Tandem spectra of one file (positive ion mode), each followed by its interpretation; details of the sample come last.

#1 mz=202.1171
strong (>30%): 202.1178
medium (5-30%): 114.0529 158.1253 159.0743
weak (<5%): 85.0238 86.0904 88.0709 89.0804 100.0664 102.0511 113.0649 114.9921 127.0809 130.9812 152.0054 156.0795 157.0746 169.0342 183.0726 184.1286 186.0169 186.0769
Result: Mass differences fit CO2 to 158.1253. Elutes at 0.3 min.

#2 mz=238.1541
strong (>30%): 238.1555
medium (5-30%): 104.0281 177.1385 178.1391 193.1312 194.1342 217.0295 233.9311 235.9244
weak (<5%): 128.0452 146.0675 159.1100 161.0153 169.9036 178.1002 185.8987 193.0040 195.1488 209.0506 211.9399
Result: Mass differences fit HNCO to 195.1488, CH3NO to 193.1312. Elutes at 0.4 min.

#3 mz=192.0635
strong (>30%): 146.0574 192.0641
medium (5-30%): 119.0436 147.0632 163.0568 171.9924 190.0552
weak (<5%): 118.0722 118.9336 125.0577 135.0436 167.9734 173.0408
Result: Composition C10H10NO3+; not identified further. This scan alone may not settle the call. Elutes at 2.0 min.

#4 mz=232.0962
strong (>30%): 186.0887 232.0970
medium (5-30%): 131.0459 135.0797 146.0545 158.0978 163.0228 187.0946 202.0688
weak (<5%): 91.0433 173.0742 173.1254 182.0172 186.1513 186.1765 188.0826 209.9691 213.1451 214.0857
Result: Mass differences fit CH2O2 to 186.0887. Formula candidates: C13H14NO3+ 0.85. Top candidate: [M+H]+ of C13H13NO3. Assuming C13H14NO3+: peaks explained: 214.0857 C13H12NO2+, 186.0887 C12H12NO+, 135.0797 C9H11O+. Elutes at 2.8 min.

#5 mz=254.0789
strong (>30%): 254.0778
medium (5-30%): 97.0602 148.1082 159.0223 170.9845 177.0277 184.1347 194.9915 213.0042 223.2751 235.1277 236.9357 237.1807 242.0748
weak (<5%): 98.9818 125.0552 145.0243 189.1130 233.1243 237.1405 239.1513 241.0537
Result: Composition C13H13NNaO3+; not identified further. This ion alone may not settle the call. Elutes at 2.8 min.

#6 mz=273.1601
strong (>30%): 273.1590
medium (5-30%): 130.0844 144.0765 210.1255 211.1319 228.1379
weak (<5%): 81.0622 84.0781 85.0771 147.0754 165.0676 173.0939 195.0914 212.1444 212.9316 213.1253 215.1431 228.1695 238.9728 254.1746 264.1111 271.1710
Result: Mass differences fit CH3NO to 228.1379. Small ions: 85.0771 C4H9N2+. Elutes at 3.0 min.

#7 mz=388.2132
strong (>30%): 167.0840 [C13H11+] 195.1358 [C12H19O2+] 256.1677 [C17H22NO+]
medium (5-30%): 152.0619 159.1159 [C12H15+] 166.0640 [C12H8N+] 167.0516 167.1184 168.0858 177.1107 196.1406 197.1400 277.1289 320.0394 343.9514 377.0142
weak (<5%): 111.0401 121.0985 123.0752 142.9352 167.1501 305.1777
Result: Best ion formula, uncertain: C22H30NO5+. (p = 0.55). Elutes at 3.0 min.

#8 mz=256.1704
strong (>30%): 167.0833 [C13H11+ (loss of C4H11NO)]
medium (5-30%): 98.9831 138.8732 152.9715 159.0180 169.0924 194.9938 195.0453 196.9953 213.0046 215.0052 232.9895
weak (<5%): 134.9606 145.1035 171.0641 172.9769 195.1365 196.9748 215.0345 239.1402 243.0531 252.9928
Result: Composition C17H22NO+; not identified further. This scan alone may not settle the call. (p = 0.92). Elutes at 3.1 min.

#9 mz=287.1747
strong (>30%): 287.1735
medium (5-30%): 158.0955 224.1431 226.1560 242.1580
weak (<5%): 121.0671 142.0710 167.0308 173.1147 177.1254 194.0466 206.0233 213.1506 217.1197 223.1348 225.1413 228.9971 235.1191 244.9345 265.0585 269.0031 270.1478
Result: Best ion formula, uncertain: C17H23N2O2+. Elutes at 3.2 min.

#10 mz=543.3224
strong (>30%): 167.0853 [C13H11+ (piece *C(c1ccccc1)c1ccccc1)] 272.1647 [C17H22NO2+]
medium (5-30%): 88.0704 152.0493 [C11H6N+] 165.0679 [C13H9+] 166.0581 168.0844 169.0572 273.1729 281.9308 337.1000 348.2352 365.1130 369.1910 379.8232 428.9588 440.9880 483.9874
weak (<5%): 213.9710 336.8753 365.1404 388.0533
Result: Likely Diphenhydramine-N-oxide, C[N+](C)([O-])CCOC(c1ccccc1)c1ccccc1 (C17H21NO2, [2M+H]+). This ion alone may not settle the call. (p = 0.81). Elutes at 3.2 min.

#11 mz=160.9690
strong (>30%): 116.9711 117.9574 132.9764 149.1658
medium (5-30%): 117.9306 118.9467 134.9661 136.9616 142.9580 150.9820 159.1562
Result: Reads as inorganic or metal-containing ion. This scan alone may not settle the call. (p = 0.75). Elutes at 6.5 min.

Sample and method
Organism: Homo sapiens
Mass spectrometer: maXis
Material: urine
Clinical group: healthy
Project: DrugMetabolism
